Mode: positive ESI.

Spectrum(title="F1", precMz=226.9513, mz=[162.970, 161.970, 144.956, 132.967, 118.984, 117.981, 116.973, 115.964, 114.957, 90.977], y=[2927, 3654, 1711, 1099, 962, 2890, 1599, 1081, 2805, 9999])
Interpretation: Likely inorganic or metal-containing ion. Retention time: 784 s.

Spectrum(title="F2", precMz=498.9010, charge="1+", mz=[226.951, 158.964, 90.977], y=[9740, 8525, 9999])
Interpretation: Reads as salt cluster ion (C7H3O10F6Na6+). Retention time: 770 s.

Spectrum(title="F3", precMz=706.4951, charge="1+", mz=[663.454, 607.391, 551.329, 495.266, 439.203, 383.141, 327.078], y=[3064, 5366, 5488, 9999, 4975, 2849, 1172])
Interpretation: Ranked ion formulas (unconfirmed): C46H64N3O3+ (98% of fragment height). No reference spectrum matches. Retention time: 737 s.

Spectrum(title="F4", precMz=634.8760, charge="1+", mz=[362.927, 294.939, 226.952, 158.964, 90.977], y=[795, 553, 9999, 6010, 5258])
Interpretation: Likely inorganic or metal-containing ion. Retention time: 772 s.

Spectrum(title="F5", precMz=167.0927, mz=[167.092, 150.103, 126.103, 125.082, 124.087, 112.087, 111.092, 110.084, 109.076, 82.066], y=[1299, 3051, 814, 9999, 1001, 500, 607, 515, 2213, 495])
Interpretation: Ion C7H11N4O+, likely [M+H]+ of C7H10N4O; structure open. Class: Organonitrogen compounds. Retention time: 757 s.
Structure candidates for C7H10N4O [M+H]+, most likely first: CC(=O)Nc1nc(C)nc(C)n1 (in silico) (0.09); CC(=O)Nc1nnc(C)c(C)n1 (in silico) (0.05); N-(4-amino-2-methylpyrimidin-5-yl)acetamide, CC(=O)Nc1cnc(C)nc1N (0.04); not listed (0.82)
Peaks: 82.066 C5H8N+; 109.076 C6H9N2+; 111.092 C6H11N2+; 112.087 C5H10N3+; 124.087 C6H10N3+; 125.082 C5H9N4+; 167.092 C7H11N4O+ (precursor)

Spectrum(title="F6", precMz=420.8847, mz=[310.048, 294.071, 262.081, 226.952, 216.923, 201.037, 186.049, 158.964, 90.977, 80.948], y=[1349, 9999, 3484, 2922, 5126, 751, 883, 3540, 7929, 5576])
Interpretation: Reads as salt cluster ion (C5H5O10ClNa7+). Retention time: 783 s.

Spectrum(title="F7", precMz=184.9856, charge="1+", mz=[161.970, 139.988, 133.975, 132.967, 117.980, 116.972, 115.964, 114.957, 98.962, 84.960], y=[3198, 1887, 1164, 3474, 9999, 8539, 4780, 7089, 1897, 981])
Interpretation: Likely inorganic or metal-containing ion. Retention time: 784 s.

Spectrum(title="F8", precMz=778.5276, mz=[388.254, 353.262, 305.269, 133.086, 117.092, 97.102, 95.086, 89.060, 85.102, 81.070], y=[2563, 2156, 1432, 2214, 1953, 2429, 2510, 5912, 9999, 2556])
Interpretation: Fragments with one fitting formula: 117.092 C6H13O2+, 97.102 C7H13+, 95.086 C7H11+, 89.060 C4H9O2+, 85.102 C6H13+, 81.070 C6H9+. Often a marker: 89.060 (polyethylene glycol unit); isomers are possible. No formula scored well. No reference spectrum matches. Retention time: 777 s.

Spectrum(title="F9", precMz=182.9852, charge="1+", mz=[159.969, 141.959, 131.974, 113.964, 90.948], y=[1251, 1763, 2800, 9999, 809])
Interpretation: Likely inorganic or metal-containing ion. Retention time: 786 s.

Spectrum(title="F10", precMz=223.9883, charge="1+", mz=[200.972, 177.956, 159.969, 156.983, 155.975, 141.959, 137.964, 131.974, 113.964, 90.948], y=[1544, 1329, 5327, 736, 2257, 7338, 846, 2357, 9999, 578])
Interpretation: Likely inorganic or metal-containing ion. Retention time: 786 s.

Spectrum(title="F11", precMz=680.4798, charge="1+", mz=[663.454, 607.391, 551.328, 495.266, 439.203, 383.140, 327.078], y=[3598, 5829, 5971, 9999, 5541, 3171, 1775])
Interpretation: [M+NH4]+ of C42H63O4P, probably Tris(2,4-di-tert-butylphenyl)phosphate, CC(C)(C)c1ccc(OP(=O)(Oc2ccc(C(C)(C)C)cc2C(C)(C)C)Oc2ccc(C(C)(C)C)cc2C(C)(C)C)c(C(C)(C)C)c1. Class: Organic phosphoric acids and derivatives. Retention time: 733 s.
Structure candidates for C42H63O4P [M+NH4]+, most likely first: Tris(2,4-di-tert-butylphenyl)phosphate, CC(C)(C)c1ccc(OP(=O)(Oc2ccc(C(C)(C)C)cc2C(C)(C)C)Oc2ccc(C(C)(C)C)cc2C(C)(C)C)c(C(C)(C)C)c1 (0.84); not listed (0.16)
Peaks: 439.203 C26H32O4P+; 495.266 C30H40O4P+; 551.328 C34H48O4P+; 607.391 C38H56O4P+; 663.454 C42H64O4P+

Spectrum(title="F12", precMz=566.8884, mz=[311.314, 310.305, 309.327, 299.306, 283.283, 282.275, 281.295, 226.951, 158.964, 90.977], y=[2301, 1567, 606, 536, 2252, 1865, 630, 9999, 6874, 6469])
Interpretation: Reads as salt cluster ion (C8O8F12Na5+). Retention time: 771 s.

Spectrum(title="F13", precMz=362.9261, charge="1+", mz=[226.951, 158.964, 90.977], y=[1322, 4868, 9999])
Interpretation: Reads as salt cluster ion (C5H5O10Na6+). Retention time: 775 s.

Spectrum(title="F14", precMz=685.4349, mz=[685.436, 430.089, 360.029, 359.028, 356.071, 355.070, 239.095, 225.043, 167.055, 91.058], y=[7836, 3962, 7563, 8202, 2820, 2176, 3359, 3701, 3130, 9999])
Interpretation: The ion is C42H63NaO4P+. This ion alone may not settle the call. Retention time: 738 s.

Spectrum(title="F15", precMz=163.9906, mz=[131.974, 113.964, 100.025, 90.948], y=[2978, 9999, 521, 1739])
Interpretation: Likely inorganic or metal-containing ion. Retention time: 785 s.

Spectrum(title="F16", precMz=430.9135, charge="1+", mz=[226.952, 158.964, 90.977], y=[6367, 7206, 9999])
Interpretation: Reads as salt cluster ion (C6H6O12Na7+). Retention time: 777 s.

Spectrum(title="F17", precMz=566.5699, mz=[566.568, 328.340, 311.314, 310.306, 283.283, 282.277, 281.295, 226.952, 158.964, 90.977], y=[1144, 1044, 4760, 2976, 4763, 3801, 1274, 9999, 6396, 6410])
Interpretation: The ion is C36H73N2O2+. What was isolated is the M+1 isotope of that ion. Retention time: 776 s.

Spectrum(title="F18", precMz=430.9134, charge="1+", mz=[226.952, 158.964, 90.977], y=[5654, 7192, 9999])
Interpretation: Reads as salt cluster ion (C6H6O12Na7+). Retention time: 750 s.

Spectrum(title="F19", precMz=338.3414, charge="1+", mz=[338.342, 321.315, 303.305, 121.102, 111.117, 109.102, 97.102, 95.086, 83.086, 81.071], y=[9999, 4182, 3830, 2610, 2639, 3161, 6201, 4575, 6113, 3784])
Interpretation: Ion C22H44NO+, likely [M+H]+ of C22H43NO; structure open. Class: Fatty Acyls. Retention time: 747 s.
Peaks: 81.071 C6H9+; 83.086 C6H11+; 95.086 C7H11+; 97.102 C7H13+; 109.102 C8H13+; 111.117 C8H15+; 121.102 C9H13+; 303.305 C22H39+; 321.315 C22H41O+; 338.342 C22H44NO+ (precursor)

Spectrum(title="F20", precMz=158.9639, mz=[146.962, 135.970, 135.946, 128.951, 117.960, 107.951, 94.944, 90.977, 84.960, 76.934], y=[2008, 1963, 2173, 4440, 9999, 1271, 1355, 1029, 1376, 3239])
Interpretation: Likely inorganic or metal-containing ion. Retention time: 784 s.

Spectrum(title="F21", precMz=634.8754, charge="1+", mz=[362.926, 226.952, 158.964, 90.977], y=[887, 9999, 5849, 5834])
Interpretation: Likely inorganic or metal-containing ion. Retention time: 737 s.

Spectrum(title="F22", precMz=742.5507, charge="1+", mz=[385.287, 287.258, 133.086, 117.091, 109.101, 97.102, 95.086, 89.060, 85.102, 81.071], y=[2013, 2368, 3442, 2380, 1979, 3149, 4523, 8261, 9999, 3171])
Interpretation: Fragments with one fitting formula: 109.101 C8H13+, 97.102 C7H13+, 95.086 C7H11+, 89.060 C4H9O2+, 85.102 C6H13+, 81.071 C6H9+. Often a marker: 89.060 (polyethylene glycol unit); isomers are possible. No formula scored well. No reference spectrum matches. Retention time: 742 s.

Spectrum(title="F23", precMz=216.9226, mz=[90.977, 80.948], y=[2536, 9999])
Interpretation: Likely inorganic or metal-containing ion. Retention time: 782 s.

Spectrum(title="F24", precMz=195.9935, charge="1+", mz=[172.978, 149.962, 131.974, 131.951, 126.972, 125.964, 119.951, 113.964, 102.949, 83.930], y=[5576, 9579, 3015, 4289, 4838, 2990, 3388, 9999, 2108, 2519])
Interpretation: Likely inorganic or metal-containing ion. Retention time: 786 s.

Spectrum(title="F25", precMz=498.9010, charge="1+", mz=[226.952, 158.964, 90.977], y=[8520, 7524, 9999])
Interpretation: Reads as salt cluster ion (C7H3O10F6Na6+). Retention time: 734 s.

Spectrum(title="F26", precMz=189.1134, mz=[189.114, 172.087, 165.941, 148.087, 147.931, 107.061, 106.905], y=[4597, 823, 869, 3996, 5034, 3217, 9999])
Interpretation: The ion is C10H13N4+. Some main peaks are unassigned, so the spectrum may be mixed. Retention time: 769 s.

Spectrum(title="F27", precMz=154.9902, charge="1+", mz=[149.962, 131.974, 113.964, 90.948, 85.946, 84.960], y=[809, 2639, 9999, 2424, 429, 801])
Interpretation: Likely inorganic or metal-containing ion. Retention time: 785 s.

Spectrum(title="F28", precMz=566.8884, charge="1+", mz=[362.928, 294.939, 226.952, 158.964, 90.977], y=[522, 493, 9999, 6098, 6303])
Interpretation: Likely inorganic or metal-containing ion. Retention time: 735 s.

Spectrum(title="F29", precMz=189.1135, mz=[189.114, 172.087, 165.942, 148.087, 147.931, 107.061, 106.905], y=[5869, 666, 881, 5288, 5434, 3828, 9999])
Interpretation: The ion is C10H13N4+. Some main peaks are unassigned, so the spectrum may be mixed. Retention time: 728 s.

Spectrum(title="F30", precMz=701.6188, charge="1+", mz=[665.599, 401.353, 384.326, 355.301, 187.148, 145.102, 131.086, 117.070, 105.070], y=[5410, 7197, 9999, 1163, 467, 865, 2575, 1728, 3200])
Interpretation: Tentatively CCCCCCC(O)CCCCCCCCCCC(=O)NCc1cccc(CNC(=O)CCCCCCCCCCC(O)CCCCCC)c1 or a related isomer (C44H80N2O4, [M+H]+). Class: Fatty Acyls. Retention time: 725 s.
Structure candidates for C44H80N2O4 [M+H]+, most likely first: CCCCCCC(O)CCCCCCCCCCC(=O)NCc1cccc(CNC(=O)CCCCCCCCCCC(O)CCCCCC)c1 (0.53); not listed (0.47)
Peaks: 105.070 C8H9+; 117.070 C9H9+; 131.086 C10H11+; 145.102 C11H13+; 187.148 C14H19+; 355.301 C25H39O+; 384.326 C26H42NO+; 401.353 C26H45N2O+; 665.599 C44H77N2O2+

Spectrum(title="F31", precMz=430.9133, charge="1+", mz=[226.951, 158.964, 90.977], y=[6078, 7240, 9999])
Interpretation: Reads as salt cluster ion (C6H6O12Na7+). Retention time: 739 s.

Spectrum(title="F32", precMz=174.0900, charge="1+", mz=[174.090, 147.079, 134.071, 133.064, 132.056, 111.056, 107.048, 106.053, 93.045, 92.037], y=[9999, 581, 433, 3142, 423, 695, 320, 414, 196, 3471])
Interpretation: Neutral losses: HCN to 147.079. Fragments with one fitting formula: 134.071 C7H8N3+, 132.056 C7H6N3+. No formula scored well. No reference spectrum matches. Retention time: 773 s.

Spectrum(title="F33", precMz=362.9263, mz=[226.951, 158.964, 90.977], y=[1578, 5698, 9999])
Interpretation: Reads as salt cluster ion (C5H5O10Na6+). Retention time: 753 s.

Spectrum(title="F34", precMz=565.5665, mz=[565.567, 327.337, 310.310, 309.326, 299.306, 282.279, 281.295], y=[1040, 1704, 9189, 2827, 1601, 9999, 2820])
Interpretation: [M+H]+ of C36H72N2O2; probably N-[2-(hexadecanoylamino)ethyl]octadecanamide, CCCCCCCCCCCCCCCCCC(=O)NCCNC(=O)CCCCCCCCCCCCCCC or a near isomer. Class: Fatty Acyls. Retention time: 770 s.
Structure candidates for C36H72N2O2 [M+H]+, most likely first: N-[2-(hexadecanoylamino)ethyl]octadecanamide, CCCCCCCCCCCCCCCCCC(=O)NCCNC(=O)CCCCCCCCCCCCCCC (0.73); not listed (0.27)
Peaks: 282.279 C18H36NO+; 299.306 C18H39N2O+; 309.326 C20H41N2+; 310.310 C20H40NO+; 327.337 C20H43N2O+; 565.567 C36H73N2O2+ (precursor)

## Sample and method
Mass spectrometer: Q Exactive
Sample: run type: blank
Title: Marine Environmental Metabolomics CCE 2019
